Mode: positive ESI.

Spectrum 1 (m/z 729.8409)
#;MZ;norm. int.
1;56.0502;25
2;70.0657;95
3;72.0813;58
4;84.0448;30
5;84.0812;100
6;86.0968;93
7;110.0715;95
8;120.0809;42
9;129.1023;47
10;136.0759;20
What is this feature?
Fragments with one fitting formula: 120.0809 C8H10N+, 110.0715 C5H8N3+, 86.0968 C5H12N+, 84.0812 C5H10N+, 84.0448 C4H6NO+, 72.0813 C4H10N+, 70.0657 C4H8N+, 56.0502 C3H6N+. Possible markers: 120.0809 (phenylalanine immonium), 110.0715 (histidine immonium), 86.0968 (leucine or isoleucine immonium). RT = 6.1 min

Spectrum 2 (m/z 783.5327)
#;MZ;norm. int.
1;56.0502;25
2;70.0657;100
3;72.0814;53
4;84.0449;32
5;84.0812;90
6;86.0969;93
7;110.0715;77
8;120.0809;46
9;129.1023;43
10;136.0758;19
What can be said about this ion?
Fragments with one fitting formula: 120.0809 C8H10N+, 110.0715 C5H8N3+, 86.0969 C5H12N+, 84.0812 C5H10N+, 84.0449 C4H6NO+, 72.0814 C4H10N+, 70.0657 C4H8N+, 56.0502 C3H6N+. Possible markers: 120.0809 (phenylalanine immonium), 110.0715 (histidine immonium), 84.0812 (lysine or pipecolate immonium). RT = 2.6 min

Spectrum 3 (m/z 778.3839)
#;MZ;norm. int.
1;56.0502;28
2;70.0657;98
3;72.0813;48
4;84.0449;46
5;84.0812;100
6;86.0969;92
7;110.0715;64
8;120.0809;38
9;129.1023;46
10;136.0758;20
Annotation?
Fragments with one fitting formula: 120.0809 C8H10N+, 110.0715 C5H8N3+, 86.0969 C5H12N+, 84.0812 C5H10N+, 84.0449 C4H6NO+, 72.0813 C4H10N+, 70.0657 C4H8N+, 56.0502 C3H6N+. Possible markers: 120.0809 (phenylalanine immonium), 110.0715 (histidine immonium), 86.0969 (leucine or isoleucine immonium). RT = 5.9 min

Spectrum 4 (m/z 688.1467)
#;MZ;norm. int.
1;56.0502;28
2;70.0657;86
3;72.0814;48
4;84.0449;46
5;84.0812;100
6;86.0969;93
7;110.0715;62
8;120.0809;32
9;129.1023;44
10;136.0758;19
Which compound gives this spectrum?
Fragments with one fitting formula: 120.0809 C8H10N+, 110.0715 C5H8N3+, 86.0969 C5H12N+, 84.0812 C5H10N+, 84.0449 C4H6NO+, 72.0814 C4H10N+, 70.0657 C4H8N+, 56.0502 C3H6N+. Possible markers: 120.0809 (phenylalanine immonium), 110.0715 (histidine immonium), 86.0969 (leucine or isoleucine immonium). RT = 5.9 min

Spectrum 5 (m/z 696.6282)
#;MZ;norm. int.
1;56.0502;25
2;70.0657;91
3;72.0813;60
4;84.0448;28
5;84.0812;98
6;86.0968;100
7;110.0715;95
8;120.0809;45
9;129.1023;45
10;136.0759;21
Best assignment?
Fragments with one fitting formula: 120.0809 C8H10N+, 110.0715 C5H8N3+, 86.0968 C5H12N+, 84.0812 C5H10N+, 84.0448 C4H6NO+, 72.0813 C4H10N+, 70.0657 C4H8N+, 56.0502 C3H6N+. Possible markers: 120.0809 (phenylalanine immonium), 110.0715 (histidine immonium), 86.0968 (leucine or isoleucine immonium). RT = 6.0 min

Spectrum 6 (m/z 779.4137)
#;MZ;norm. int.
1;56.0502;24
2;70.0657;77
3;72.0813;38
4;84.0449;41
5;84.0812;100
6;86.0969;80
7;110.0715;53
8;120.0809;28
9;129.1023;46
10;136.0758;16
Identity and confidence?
Fragments with one fitting formula: 120.0809 C8H10N+, 110.0715 C5H8N3+, 86.0969 C5H12N+, 84.0812 C5H10N+, 84.0449 C4H6NO+, 72.0813 C4H10N+, 70.0657 C4H8N+, 56.0502 C3H6N+. Possible markers: 120.0809 (phenylalanine immonium), 110.0715 (histidine immonium), 86.0969 (leucine or isoleucine immonium). RT = 6.0 min

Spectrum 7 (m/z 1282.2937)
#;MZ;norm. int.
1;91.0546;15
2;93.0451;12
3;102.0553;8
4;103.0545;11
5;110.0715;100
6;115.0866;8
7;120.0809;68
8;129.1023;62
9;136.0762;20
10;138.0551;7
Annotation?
Fragments with one fitting formula: 136.0762 C8H10NO+, 120.0809 C8H10N+, 115.0866 C5H11N2O+, 110.0715 C5H8N3+, 103.0545 C8H7+, 102.0553 C4H8NO2+, 93.0451 C5H5N2+, 91.0546 C7H7+. Possible markers: 136.0762 (tyrosine immonium), 120.0809 (phenylalanine immonium), 110.0715 (histidine immonium). RT = 6.0 min

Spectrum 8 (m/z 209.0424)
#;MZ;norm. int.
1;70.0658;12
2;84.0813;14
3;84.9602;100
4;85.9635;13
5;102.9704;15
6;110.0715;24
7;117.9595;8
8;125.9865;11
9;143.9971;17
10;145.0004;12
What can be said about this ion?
No confident match or formula. RT = 6.3 min

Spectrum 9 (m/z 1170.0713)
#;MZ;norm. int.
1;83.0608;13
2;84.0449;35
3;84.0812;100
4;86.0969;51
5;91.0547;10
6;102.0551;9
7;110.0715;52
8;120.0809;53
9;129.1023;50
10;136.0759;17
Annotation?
Fragments with one fitting formula: 120.0809 C8H10N+, 110.0715 C5H8N3+, 102.0551 C4H8NO2+, 91.0547 C7H7+, 86.0969 C5H12N+, 84.0812 C5H10N+, 84.0449 C4H6NO+, 83.0608 C4H7N2+. Possible markers: 120.0809 (phenylalanine immonium), 110.0715 (histidine immonium), 86.0969 (leucine or isoleucine immonium). RT = 6.1 min

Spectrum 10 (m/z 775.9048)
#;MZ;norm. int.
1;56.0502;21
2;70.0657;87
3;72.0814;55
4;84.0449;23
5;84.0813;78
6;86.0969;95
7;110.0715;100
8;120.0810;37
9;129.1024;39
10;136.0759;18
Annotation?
Fragments with one fitting formula: 120.0810 C8H10N+, 86.0969 C5H12N+, 84.0813 C5H10N+, 84.0449 C4H6NO+, 72.0814 C4H10N+, 70.0657 C4H8N+, 56.0502 C3H6N+. Possible markers: 120.0810 (phenylalanine immonium), 84.0813 (lysine or pipecolate immonium), 84.0449 (glutamate or glutamine fragment). RT = 5.8 min

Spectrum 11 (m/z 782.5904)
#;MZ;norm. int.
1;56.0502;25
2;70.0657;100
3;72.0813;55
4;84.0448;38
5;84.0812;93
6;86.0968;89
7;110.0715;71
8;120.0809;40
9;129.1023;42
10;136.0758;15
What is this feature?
Fragments with one fitting formula: 120.0809 C8H10N+, 110.0715 C5H8N3+, 86.0968 C5H12N+, 84.0812 C5H10N+, 84.0448 C4H6NO+, 72.0813 C4H10N+, 70.0657 C4H8N+, 56.0502 C3H6N+. Possible markers: 120.0809 (phenylalanine immonium), 110.0715 (histidine immonium), 84.0812 (lysine or pipecolate immonium). RT = 2.6 min

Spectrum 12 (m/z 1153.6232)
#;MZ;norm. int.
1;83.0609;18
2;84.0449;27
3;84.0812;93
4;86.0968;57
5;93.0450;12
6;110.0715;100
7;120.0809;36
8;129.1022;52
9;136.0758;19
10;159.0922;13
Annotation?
Fragments with one fitting formula: 159.0922 C10H11N2+, 120.0809 C8H10N+, 110.0715 C5H8N3+, 93.0450 C5H5N2+, 86.0968 C5H12N+, 84.0812 C5H10N+, 84.0449 C4H6NO+, 83.0609 C4H7N2+. Possible markers: 120.0809 (phenylalanine immonium), 110.0715 (histidine immonium), 84.0812 (lysine or pipecolate immonium). RT = 5.9 min

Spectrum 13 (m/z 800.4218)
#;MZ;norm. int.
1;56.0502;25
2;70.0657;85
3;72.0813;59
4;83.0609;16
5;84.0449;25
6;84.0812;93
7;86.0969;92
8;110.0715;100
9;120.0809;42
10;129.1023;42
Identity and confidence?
Fragments with one fitting formula: 120.0809 C8H10N+, 110.0715 C5H8N3+, 86.0969 C5H12N+, 84.0812 C5H10N+, 84.0449 C4H6NO+, 72.0813 C4H10N+, 70.0657 C4H8N+, 56.0502 C3H6N+. Possible markers: 120.0809 (phenylalanine immonium), 110.0715 (histidine immonium), 84.0812 (lysine or pipecolate immonium). RT = 2.6 min

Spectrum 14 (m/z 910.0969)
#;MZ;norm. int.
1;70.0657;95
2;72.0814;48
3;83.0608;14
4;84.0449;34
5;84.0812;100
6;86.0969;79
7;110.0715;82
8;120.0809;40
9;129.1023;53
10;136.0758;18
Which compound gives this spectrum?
Fragments with one fitting formula: 120.0809 C8H10N+, 110.0715 C5H8N3+, 86.0969 C5H12N+, 84.0812 C5H10N+, 84.0449 C4H6NO+, 83.0608 C4H7N2+, 72.0814 C4H10N+, 70.0657 C4H8N+. Possible markers: 120.0809 (phenylalanine immonium), 110.0715 (histidine immonium), 86.0969 (leucine or isoleucine immonium). RT = 6.0 min

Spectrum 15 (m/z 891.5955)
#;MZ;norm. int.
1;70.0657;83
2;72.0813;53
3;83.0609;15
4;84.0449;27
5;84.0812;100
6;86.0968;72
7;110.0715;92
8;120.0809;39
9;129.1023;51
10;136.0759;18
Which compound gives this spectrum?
Fragments with one fitting formula: 120.0809 C8H10N+, 110.0715 C5H8N3+, 86.0968 C5H12N+, 84.0812 C5H10N+, 84.0449 C4H6NO+, 83.0609 C4H7N2+, 72.0813 C4H10N+, 70.0657 C4H8N+. Possible markers: 120.0809 (phenylalanine immonium), 110.0715 (histidine immonium), 86.0968 (leucine or isoleucine immonium). RT = 6.1 min

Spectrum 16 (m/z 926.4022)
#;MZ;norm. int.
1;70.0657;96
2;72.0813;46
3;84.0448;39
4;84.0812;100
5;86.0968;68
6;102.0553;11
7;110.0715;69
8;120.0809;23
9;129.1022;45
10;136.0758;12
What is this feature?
Fragments with one fitting formula: 120.0809 C8H10N+, 110.0715 C5H8N3+, 102.0553 C4H8NO2+, 86.0968 C5H12N+, 84.0812 C5H10N+, 84.0448 C4H6NO+, 72.0813 C4H10N+, 70.0657 C4H8N+. Possible markers: 120.0809 (phenylalanine immonium), 110.0715 (histidine immonium), 86.0968 (leucine or isoleucine immonium). RT = 6.1 min

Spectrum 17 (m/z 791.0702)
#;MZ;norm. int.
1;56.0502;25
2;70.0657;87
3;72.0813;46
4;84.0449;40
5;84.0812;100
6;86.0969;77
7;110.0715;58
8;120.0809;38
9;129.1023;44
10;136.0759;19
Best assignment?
Fragments with one fitting formula: 120.0809 C8H10N+, 86.0969 C5H12N+, 84.0812 C5H10N+, 84.0449 C4H6NO+, 72.0813 C4H10N+, 70.0657 C4H8N+, 56.0502 C3H6N+. Possible markers: 120.0809 (phenylalanine immonium), 86.0969 (leucine or isoleucine immonium), 84.0812 (lysine or pipecolate immonium). RT = 6.0 min

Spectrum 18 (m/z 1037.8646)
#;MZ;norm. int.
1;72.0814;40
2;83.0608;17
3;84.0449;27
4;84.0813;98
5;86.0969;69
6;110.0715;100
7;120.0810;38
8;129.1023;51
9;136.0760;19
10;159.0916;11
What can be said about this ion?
Fragments with one fitting formula: 159.0916 C10H11N2+, 120.0810 C8H10N+, 86.0969 C5H12N+, 84.0813 C5H10N+, 84.0449 C4H6NO+, 83.0608 C4H7N2+, 72.0814 C4H10N+. Possible markers: 120.0810 (phenylalanine immonium), 84.0813 (lysine or pipecolate immonium), 84.0449 (glutamate or glutamine fragment). RT = 5.8 min

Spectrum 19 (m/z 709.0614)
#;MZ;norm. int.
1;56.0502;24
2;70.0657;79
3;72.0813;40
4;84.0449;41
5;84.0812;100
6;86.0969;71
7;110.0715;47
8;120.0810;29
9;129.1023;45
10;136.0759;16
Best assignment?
Fragments with one fitting formula: 120.0810 C8H10N+, 110.0715 C5H8N3+, 86.0969 C5H12N+, 84.0812 C5H10N+, 84.0449 C4H6NO+, 72.0813 C4H10N+, 70.0657 C4H8N+, 56.0502 C3H6N+. Possible markers: 120.0810 (phenylalanine immonium), 110.0715 (histidine immonium), 86.0969 (leucine or isoleucine immonium). RT = 6.1 min

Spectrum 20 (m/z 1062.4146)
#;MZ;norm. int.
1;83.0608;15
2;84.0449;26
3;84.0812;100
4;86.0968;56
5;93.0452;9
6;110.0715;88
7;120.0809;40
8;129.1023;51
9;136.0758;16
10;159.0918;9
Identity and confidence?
Fragments with one fitting formula: 159.0918 C10H11N2+, 120.0809 C8H10N+, 110.0715 C5H8N3+, 93.0452 C5H5N2+, 86.0968 C5H12N+, 84.0812 C5H10N+, 84.0449 C4H6NO+, 83.0608 C4H7N2+. Possible markers: 120.0809 (phenylalanine immonium), 110.0715 (histidine immonium), 86.0968 (leucine or isoleucine immonium). RT = 6.0 min

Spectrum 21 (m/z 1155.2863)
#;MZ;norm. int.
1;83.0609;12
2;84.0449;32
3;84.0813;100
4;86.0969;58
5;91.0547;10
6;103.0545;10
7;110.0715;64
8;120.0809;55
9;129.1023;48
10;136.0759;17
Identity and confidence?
Fragments with one fitting formula: 120.0809 C8H10N+, 103.0545 C8H7+, 91.0547 C7H7+, 86.0969 C5H12N+, 84.0813 C5H10N+, 84.0449 C4H6NO+, 83.0609 C4H7N2+. Possible markers: 120.0809 (phenylalanine immonium), 86.0969 (leucine or isoleucine immonium), 84.0813 (lysine or pipecolate immonium). RT = 6.0 min

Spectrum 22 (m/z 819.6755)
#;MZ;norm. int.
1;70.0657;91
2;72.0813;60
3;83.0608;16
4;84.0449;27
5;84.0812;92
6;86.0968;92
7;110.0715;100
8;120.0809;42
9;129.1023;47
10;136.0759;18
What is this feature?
Fragments with one fitting formula: 120.0809 C8H10N+, 110.0715 C5H8N3+, 86.0968 C5H12N+, 84.0812 C5H10N+, 84.0449 C4H6NO+, 83.0608 C4H7N2+, 72.0813 C4H10N+, 70.0657 C4H8N+. Possible markers: 120.0809 (phenylalanine immonium), 110.0715 (histidine immonium), 84.0812 (lysine or pipecolate immonium). RT = 5.8 min

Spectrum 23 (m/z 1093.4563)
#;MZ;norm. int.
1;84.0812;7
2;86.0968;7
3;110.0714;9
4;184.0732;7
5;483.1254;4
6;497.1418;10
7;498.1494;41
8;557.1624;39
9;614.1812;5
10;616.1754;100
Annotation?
Fragments with one fitting formula: 110.0714 C5H8N3+, 86.0968 C5H12N+, 84.0812 C5H10N+. RT = 2.9 min

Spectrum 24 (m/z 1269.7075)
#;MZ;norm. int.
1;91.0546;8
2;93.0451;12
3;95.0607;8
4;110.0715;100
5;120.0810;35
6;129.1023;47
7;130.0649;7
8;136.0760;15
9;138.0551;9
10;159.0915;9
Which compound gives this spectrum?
Fragments with one fitting formula: 159.0915 C10H11N2+, 130.0649 C9H8N+, 120.0810 C8H10N+, 95.0607 C5H7N2+, 93.0451 C5H5N2+, 91.0546 C7H7+. Possible markers: 120.0810 (phenylalanine immonium). RT = 5.9 min

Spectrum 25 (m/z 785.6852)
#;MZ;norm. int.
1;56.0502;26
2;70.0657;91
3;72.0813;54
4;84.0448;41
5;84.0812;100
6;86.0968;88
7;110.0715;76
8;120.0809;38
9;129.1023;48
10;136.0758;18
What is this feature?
Fragments with one fitting formula: 120.0809 C8H10N+, 110.0715 C5H8N3+, 86.0968 C5H12N+, 84.0812 C5H10N+, 84.0448 C4H6NO+, 72.0813 C4H10N+, 70.0657 C4H8N+, 56.0502 C3H6N+. Possible markers: 120.0809 (phenylalanine immonium), 110.0715 (histidine immonium), 84.0812 (lysine or pipecolate immonium). RT = 6.0 min

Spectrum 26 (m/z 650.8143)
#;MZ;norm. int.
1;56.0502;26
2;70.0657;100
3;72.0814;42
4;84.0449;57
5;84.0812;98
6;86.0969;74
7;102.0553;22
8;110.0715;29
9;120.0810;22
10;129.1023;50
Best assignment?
Fragments with one fitting formula: 110.0715 C5H8N3+, 102.0553 C4H8NO2+, 86.0969 C5H12N+, 84.0812 C5H10N+, 84.0449 C4H6NO+, 72.0814 C4H10N+, 70.0657 C4H8N+, 56.0502 C3H6N+. Possible markers: 110.0715 (histidine immonium), 86.0969 (leucine or isoleucine immonium), 84.0812 (lysine or pipecolate immonium). RT = 6.1 min

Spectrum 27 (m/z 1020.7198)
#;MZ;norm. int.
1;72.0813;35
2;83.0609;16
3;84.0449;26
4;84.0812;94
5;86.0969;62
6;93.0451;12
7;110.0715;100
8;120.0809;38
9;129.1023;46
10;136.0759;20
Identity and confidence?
Fragments with one fitting formula: 120.0809 C8H10N+, 110.0715 C5H8N3+, 93.0451 C5H5N2+, 86.0969 C5H12N+, 84.0812 C5H10N+, 84.0449 C4H6NO+, 83.0609 C4H7N2+, 72.0813 C4H10N+. Possible markers: 120.0809 (phenylalanine immonium), 110.0715 (histidine immonium), 86.0969 (leucine or isoleucine immonium). RT = 6.0 min

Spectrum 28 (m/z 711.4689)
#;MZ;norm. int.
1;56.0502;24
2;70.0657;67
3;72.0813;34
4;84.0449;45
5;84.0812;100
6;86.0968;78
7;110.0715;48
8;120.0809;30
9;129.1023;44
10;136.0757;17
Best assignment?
Fragments with one fitting formula: 120.0809 C8H10N+, 110.0715 C5H8N3+, 86.0968 C5H12N+, 84.0812 C5H10N+, 84.0449 C4H6NO+, 72.0813 C4H10N+, 70.0657 C4H8N+, 56.0502 C3H6N+. Possible markers: 120.0809 (phenylalanine immonium), 110.0715 (histidine immonium), 86.0968 (leucine or isoleucine immonium). RT = 6.0 min

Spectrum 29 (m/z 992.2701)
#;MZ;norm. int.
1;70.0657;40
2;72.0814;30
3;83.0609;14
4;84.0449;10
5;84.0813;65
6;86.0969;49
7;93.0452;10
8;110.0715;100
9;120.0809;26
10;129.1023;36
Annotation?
Fragments with one fitting formula: 120.0809 C8H10N+, 110.0715 C5H8N3+, 93.0452 C5H5N2+, 86.0969 C5H12N+, 84.0813 C5H10N+, 83.0609 C4H7N2+, 72.0814 C4H10N+, 70.0657 C4H8N+. Possible markers: 120.0809 (phenylalanine immonium), 110.0715 (histidine immonium), 86.0969 (leucine or isoleucine immonium). RT = 5.9 min

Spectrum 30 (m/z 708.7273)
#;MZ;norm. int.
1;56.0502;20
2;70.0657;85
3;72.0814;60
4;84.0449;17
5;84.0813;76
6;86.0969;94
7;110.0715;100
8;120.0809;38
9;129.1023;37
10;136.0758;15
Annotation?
Fragments with one fitting formula: 120.0809 C8H10N+, 110.0715 C5H8N3+, 86.0969 C5H12N+, 84.0813 C5H10N+, 84.0449 C4H6NO+, 72.0814 C4H10N+, 70.0657 C4H8N+, 56.0502 C3H6N+. Possible markers: 120.0809 (phenylalanine immonium), 110.0715 (histidine immonium), 84.0813 (lysine or pipecolate immonium). RT = 5.8 min

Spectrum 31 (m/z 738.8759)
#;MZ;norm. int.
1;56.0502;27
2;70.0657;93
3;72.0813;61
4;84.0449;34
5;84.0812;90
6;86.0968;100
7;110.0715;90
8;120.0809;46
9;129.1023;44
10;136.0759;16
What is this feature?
Fragments with one fitting formula: 120.0809 C8H10N+, 110.0715 C5H8N3+, 86.0968 C5H12N+, 84.0812 C5H10N+, 84.0449 C4H6NO+, 72.0813 C4H10N+, 70.0657 C4H8N+, 56.0502 C3H6N+. Possible markers: 120.0809 (phenylalanine immonium), 110.0715 (histidine immonium), 84.0812 (lysine or pipecolate immonium). RT = 2.6 min

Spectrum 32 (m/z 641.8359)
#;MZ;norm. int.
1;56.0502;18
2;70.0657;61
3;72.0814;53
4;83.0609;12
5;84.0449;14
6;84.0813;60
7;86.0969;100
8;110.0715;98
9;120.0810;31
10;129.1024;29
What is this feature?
Fragments with one fitting formula: 120.0810 C8H10N+, 86.0969 C5H12N+, 84.0813 C5H10N+, 84.0449 C4H6NO+, 83.0609 C4H7N2+, 72.0814 C4H10N+, 70.0657 C4H8N+, 56.0502 C3H6N+. Possible markers: 120.0810 (phenylalanine immonium), 84.0813 (lysine or pipecolate immonium), 70.0657 (proline immonium). RT = 5.8 min

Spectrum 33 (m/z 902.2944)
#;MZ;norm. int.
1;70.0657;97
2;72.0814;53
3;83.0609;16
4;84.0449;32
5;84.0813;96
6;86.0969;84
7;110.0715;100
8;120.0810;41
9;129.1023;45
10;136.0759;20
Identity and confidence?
Fragments with one fitting formula: 120.0810 C8H10N+, 86.0969 C5H12N+, 84.0813 C5H10N+, 84.0449 C4H6NO+, 83.0609 C4H7N2+, 72.0814 C4H10N+, 70.0657 C4H8N+. Possible markers: 120.0810 (phenylalanine immonium), 84.0813 (lysine or pipecolate immonium), 84.0449 (glutamate or glutamine fragment). RT = 5.9 min

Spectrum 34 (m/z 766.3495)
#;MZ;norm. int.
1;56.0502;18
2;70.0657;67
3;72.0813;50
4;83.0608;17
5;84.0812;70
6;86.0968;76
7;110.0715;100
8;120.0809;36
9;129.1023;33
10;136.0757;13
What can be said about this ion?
Fragments with one fitting formula: 120.0809 C8H10N+, 110.0715 C5H8N3+, 86.0968 C5H12N+, 84.0812 C5H10N+, 83.0608 C4H7N2+, 72.0813 C4H10N+, 70.0657 C4H8N+, 56.0502 C3H6N+. Possible markers: 120.0809 (phenylalanine immonium), 110.0715 (histidine immonium), 84.0812 (lysine or pipecolate immonium). RT = 5.8 min

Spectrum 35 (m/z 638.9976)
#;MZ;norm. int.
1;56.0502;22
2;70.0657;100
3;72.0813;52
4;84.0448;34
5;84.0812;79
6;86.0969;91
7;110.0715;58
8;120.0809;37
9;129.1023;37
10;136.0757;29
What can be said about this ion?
Fragments with one fitting formula: 120.0809 C8H10N+, 110.0715 C5H8N3+, 86.0969 C5H12N+, 84.0812 C5H10N+, 84.0448 C4H6NO+, 72.0813 C4H10N+, 70.0657 C4H8N+, 56.0502 C3H6N+. Possible markers: 120.0809 (phenylalanine immonium), 110.0715 (histidine immonium), 86.0969 (leucine or isoleucine immonium). RT = 6.0 min

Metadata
Organism or sample type: Golden Syrian hamster
Acquired on: Q Exactive Plus
This injection: method: C8 column, positive mode, Q Exactive Plus; material: spleen; treatment: antibiotics; health: infected with Leishmania donovani
Title: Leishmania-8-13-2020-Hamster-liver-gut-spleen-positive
